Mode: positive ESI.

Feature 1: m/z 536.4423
148.0029:6 408.3296:1 429.3497:2 465.3988:2 482.4104:3[C31H52N3O+ loss of 3 H2O] 483.4040:4 500.4216:8[C31H54N3O2+ loss of 2 H2O] 501.4104:5 502.4041:2 518.4327:13[C31H56N3O3+ loss of H2O] 519.4178:6 520.4295:2 534.2456:1 536.4439:100[precursor]
What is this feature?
C31H58N3O4+; most likely C31H57N3O4 as [M+H]+. No structure assigned. This scan alone may not settle the call. Retention 4.0 min.
Chance of each structure for C31H57N3O4 [M+H]+: 0.11 CC(CCC(=O)NCCCNCCCCN)C1CCC2C3C(O)C(O)C4CC(O)CCC4(C)C3CCC12C (in silico); 0.89 other

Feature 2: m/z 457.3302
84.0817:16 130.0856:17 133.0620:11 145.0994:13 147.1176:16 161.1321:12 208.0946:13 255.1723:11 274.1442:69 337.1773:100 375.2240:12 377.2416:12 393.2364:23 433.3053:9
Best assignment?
Low-mass fragments fit 161.1321 C12H17+. Retention 5.0 min.

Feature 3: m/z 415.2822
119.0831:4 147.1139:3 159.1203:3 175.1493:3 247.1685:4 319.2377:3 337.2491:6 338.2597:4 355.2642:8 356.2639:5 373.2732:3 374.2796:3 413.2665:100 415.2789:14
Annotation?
Composition C24H40NaO4+; not identified further. Retention 6.0 min.

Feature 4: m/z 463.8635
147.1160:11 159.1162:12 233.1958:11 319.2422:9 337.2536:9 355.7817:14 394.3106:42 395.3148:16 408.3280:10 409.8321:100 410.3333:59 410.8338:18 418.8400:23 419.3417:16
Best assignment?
Neutral losses: CH3NO to 418.8400, 3 H2O to 409.8321. Low-mass fragments fit 159.1162 C12H15+, 147.1160 C11H15+. Retention 5.5 min.

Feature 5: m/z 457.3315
135.1179:29 149.0956:100[C10H13O+] 161.1310:28[C12H17+] 173.1295:35 175.1463:33[C13H19+] 177.1624:49[C13H21+] 185.1341:40 189.1636:46[C14H21+] 193.1600:30 201.1611:29 217.1576:26[C15H21O+] 231.1371:27[C15H19O2+] 233.1536:38[C15H21O2+] 401.2876:83
What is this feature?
C29H45O4+; most likely C29H44O4 as [M+H]+. No structure assigned. Retention 6.6 min.
Chance of each structure for C29H44O4 [M+H]+: 0.11 30-Norhederagenin, C=C1CCC2(C(=O)O)CCC3(C)C(=CCC4C5(C)CCC(O)C(C)(CO)C5CCC43C)C2C1; 0.04 CC(C)=CCCC1=C2C(CC3(C)C2CC(O)C2C4(C)CCC(O)C(C)C4CCC23C)OC1=O; 0.85 other

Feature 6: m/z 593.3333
343.1653:66 344.1724:100[C22H22N3O+] 345.1762:23 346.1787:3 468.2491:20 469.2558:16[C28H37O6+] 470.2596:5 591.3176:3 593.3328:33[precursor]
Identity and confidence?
C33H45N4O6+; most likely C33H44N4O6 as [M+H]+. No structure assigned. Likely class: Tetrapyrroles and derivatives. Retention 4.1 min.
Chance of each structure for C33H44N4O6 [M+H]+: 0.16 CCC1=C(C)C(Cc2[nH]c(C=C3N=C(CC4NC(=O)C(C)C4CC)C(C)=C3CCC(=O)O)c(CCC(=O)O)c2C)NC1=O (in silico); 0.84 other

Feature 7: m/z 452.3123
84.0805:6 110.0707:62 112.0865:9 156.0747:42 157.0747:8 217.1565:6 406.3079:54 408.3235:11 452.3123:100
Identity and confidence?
C24H42N3O5+; most likely C24H41N3O5 as [M+H]+. No structure assigned. Retention 4.3 min.

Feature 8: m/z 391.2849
105.0678:17 107.0849:16[C8H11+] 133.1011:27[C10H13+] 135.1157:14[C10H15+] 145.0993:19 147.1158:14[C11H15+] 159.1161:58[C12H15+] 161.1320:19[C12H17+] 173.1314:18[C13H17+] 185.1311:18[C14H17+] 199.1475:23[C15H19+] 355.2643:100 356.2661:28 373.2714:23[C24H37O3+ loss of H2O]
What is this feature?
C24H39O4+; most likely C24H38O4 as [M+H]+. No structure assigned. Likely class: Steroids and steroid derivatives. Retention 5.5 min.
Chance of each structure for C24H38O4 [M+H]+: 0.09 CC(CCC(=O)O)C1CCC2C3CC(=O)C4CC(O)CCC4(C)C3CCC12C; 0.05 3beta,7beta-Dihydroxychol-5-en-24-oic Acid, CC(CCC(=O)O)C1CCC2C3C(O)C=C4CC(O)CCC4(C)C3CCC12C; 0.86 other

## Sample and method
Species: Mus musculus
Mass spectrometer: maXis
Study design: Mice expressing Cre in ChAT or TH neurons were given DREADD stimulation or control injections, and fecal pellets (before and after injection) and cecal content were profiled by metabolomics. The design compares activated versus control mice, across time and gut site.
Genotype: ChAT-Cre
Method: C18 UHPLC maXis positive
Treatment: DREADD stimulation
Extract: 50% methanol
Latitude and longitude as deposited: 34.15 N, 118.14 W
Material: fecal pellet
Time: post-injection day 5
Project: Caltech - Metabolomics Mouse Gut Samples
